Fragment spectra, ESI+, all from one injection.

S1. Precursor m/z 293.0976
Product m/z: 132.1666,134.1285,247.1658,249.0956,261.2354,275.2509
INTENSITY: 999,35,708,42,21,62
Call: Reads as metal adduct ion. This scan alone may not settle the call. Retention 240 s.

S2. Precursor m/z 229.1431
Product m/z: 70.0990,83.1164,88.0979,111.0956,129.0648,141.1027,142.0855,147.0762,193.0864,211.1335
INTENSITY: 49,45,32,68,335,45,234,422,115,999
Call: Ion C12H21O4+, likely [M+H]+ of C12H20O4; structure open. Some main peaks are unassigned, so the spectrum may be mixed. Retention 240 s.

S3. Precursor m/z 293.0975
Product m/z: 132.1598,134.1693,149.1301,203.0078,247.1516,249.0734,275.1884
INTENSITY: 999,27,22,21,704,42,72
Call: Tentative composition C10H17N2O8+. Another ion of the same compound would help confirm this. Some main peaks are unassigned, so the spectrum may be mixed. Retention 241 s.

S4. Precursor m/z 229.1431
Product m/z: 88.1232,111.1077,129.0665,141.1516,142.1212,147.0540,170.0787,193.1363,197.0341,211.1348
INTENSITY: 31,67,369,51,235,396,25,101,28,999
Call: Tentative composition C12H21O4+. This scan alone may not settle the call. Retention 242 s.

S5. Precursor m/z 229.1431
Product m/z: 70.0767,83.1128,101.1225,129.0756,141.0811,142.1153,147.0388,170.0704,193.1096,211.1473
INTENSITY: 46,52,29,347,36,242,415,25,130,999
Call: Tentative composition C12H21O4+. This scan alone may not settle the call. Some main peaks are unassigned, so the spectrum may be mixed. Retention 243 s.

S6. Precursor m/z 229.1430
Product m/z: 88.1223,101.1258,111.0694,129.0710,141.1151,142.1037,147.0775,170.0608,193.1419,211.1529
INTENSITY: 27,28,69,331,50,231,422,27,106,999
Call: Tentative composition C12H21O4+. This scan alone may not settle the call. Some main peaks are unassigned, so the spectrum may be mixed. Retention 244 s.

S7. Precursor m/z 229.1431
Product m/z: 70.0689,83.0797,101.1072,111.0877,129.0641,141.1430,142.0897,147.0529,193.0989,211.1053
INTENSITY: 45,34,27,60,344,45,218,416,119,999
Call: Tentative composition C12H21O4+. This scan alone may not settle the call. Some main peaks are unassigned, so the spectrum may be mixed. Retention 245 s.

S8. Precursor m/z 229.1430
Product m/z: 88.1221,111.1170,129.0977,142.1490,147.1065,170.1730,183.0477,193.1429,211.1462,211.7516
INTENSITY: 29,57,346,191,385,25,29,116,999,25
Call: Tentative composition C12H21O4+. This scan alone may not settle the call. Some main peaks are unassigned, so the spectrum may be mixed. Retention 246 s.

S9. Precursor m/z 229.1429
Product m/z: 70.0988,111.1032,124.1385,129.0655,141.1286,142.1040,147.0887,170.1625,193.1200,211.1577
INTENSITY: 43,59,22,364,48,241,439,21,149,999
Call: Tentative composition C12H21O4+. This scan alone may not settle the call. Some main peaks are unassigned, so the spectrum may be mixed. Retention 247 s.

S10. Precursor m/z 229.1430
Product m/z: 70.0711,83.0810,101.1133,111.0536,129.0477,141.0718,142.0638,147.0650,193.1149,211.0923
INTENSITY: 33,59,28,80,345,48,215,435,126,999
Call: Tentative composition C12H21O4+. This scan alone may not settle the call. Some main peaks are unassigned, so the spectrum may be mixed. Retention 248 s.

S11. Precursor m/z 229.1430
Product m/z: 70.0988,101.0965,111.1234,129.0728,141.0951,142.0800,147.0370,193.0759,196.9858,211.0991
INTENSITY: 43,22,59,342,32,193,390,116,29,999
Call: Ion formula C12H21O4+; adduct and structure open. This scan alone may not settle the call. Some main peaks are unassigned, so the spectrum may be mixed. Retention 249 s.

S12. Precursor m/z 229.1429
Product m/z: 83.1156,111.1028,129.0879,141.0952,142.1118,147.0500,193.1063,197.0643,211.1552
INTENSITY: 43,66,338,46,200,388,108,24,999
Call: Tentative composition C12H21O4+. This scan alone may not settle the call. Some main peaks are unassigned, so the spectrum may be mixed. Retention 250 s.

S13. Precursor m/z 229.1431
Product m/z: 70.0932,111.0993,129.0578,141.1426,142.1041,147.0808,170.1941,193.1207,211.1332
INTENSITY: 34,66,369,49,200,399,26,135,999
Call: Ion C12H21O4+, likely [M+H]+ of C12H20O4; structure open. Retention 251 s.
Annotated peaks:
  m/z 147.0808 C10H11O+
  m/z 193.1207 C12H17O2+
  m/z 211.1332 C12H19O3+

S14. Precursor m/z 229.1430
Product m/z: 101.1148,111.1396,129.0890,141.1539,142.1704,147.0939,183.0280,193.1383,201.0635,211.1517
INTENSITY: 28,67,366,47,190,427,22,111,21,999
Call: Tentative composition C12H21O4+. This scan alone may not settle the call. Some main peaks are unassigned, so the spectrum may be mixed. Retention 252 s.

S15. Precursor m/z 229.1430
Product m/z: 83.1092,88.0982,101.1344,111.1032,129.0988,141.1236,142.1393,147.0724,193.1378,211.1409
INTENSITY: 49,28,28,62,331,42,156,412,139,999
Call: Tentative composition C12H21O4+. This scan alone may not settle the call. Some main peaks are unassigned, so the spectrum may be mixed. Retention 253 s.

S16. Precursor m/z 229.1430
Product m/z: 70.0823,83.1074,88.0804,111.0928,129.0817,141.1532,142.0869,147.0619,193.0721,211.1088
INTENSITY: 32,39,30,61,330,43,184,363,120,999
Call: Tentative composition C12H21O4+. This scan alone may not settle the call. Some main peaks are unassigned, so the spectrum may be mixed. Retention 254 s.

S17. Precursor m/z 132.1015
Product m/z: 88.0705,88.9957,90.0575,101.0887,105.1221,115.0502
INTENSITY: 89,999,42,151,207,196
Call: Tentative composition C6H14NO2+. This scan alone may not settle the call. Some main peaks are unassigned, so the spectrum may be mixed. Retention 254 s.

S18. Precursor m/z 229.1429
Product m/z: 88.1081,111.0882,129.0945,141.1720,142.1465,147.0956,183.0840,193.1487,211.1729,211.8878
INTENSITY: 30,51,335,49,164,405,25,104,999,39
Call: Tentative composition C12H21O4+. This scan alone may not settle the call. Some main peaks are unassigned, so the spectrum may be mixed. Retention 255 s.

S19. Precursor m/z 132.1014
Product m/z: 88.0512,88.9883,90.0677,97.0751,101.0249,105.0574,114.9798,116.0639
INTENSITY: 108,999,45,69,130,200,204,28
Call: Tentative composition C6H14NO2+. This scan alone may not settle the call. Some main peaks are unassigned, so the spectrum may be mixed. Retention 255 s.

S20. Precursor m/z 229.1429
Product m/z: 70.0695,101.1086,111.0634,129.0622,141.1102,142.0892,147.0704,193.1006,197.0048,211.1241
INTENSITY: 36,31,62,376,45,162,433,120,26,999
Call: Tentative composition C12H21O4+. This scan alone may not settle the call. Some main peaks are unassigned, so the spectrum may be mixed. Retention 256 s.

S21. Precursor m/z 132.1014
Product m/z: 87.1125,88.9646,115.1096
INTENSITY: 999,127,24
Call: Tentative composition C6H14NO2+. Some main peaks are unassigned, so the spectrum may be mixed. Retention 256 s.

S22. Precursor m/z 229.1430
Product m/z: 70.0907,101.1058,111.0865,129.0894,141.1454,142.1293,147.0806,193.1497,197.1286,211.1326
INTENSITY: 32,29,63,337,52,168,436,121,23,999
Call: Tentative composition C12H21O4+. This scan alone may not settle the call. Retention 257 s.
Annotated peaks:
  m/z 147.0806 C10H11O+
  m/z 211.1326 C12H19O3+

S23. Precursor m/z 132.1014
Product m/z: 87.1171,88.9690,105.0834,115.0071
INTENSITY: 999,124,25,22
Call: Tentative composition C6H14NO2+. This scan alone may not settle the call. Some main peaks are unassigned, so the spectrum may be mixed. Retention 257 s.

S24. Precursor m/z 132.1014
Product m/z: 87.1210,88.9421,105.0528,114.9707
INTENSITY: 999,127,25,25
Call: Tentative composition C6H14NO2+. This scan alone may not settle the call. Some main peaks are unassigned, so the spectrum may be mixed. Retention 258 s.

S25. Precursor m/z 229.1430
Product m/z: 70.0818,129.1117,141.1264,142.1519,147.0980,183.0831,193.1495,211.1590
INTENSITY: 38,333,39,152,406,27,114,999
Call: Tentative composition C12H21O4+. This scan alone may not settle the call. Some main peaks are unassigned, so the spectrum may be mixed. Retention 259 s.

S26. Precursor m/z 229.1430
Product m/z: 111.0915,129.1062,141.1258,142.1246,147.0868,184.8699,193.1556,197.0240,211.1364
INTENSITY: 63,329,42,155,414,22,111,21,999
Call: Tentative composition C12H21O4+. This scan alone may not settle the call. Some main peaks are unassigned, so the spectrum may be mixed. Retention 260 s.

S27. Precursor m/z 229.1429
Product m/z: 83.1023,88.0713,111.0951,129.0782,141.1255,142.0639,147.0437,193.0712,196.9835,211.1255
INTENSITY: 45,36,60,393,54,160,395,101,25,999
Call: Tentative composition C12H21O4+. This scan alone may not settle the call. Some main peaks are unassigned, so the spectrum may be mixed. Retention 261 s.

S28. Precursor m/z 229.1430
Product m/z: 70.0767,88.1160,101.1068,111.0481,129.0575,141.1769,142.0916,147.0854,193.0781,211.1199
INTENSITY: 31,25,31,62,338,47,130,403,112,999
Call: Tentative composition C12H21O4+. This scan alone may not settle the call. Some main peaks are unassigned, so the spectrum may be mixed. Retention 262 s.

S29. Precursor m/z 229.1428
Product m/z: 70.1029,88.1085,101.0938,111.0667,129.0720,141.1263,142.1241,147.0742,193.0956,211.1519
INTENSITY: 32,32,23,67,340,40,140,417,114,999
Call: Ion formula C12H21O4+; adduct and structure open. This scan alone may not settle the call. Some main peaks are unassigned, so the spectrum may be mixed. Retention 263 s.

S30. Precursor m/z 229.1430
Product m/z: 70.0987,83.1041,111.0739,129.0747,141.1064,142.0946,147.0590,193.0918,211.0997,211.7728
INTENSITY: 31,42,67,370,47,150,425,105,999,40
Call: Ion formula C12H21O4+; adduct and structure open. This scan alone may not settle the call. Some main peaks are unassigned, so the spectrum may be mixed. Retention 264 s.

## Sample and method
Species: Homo sapiens
MS platform: LTQ Orbitrap Velos (Thermo Scientific)
Material: maternal plasma
Study: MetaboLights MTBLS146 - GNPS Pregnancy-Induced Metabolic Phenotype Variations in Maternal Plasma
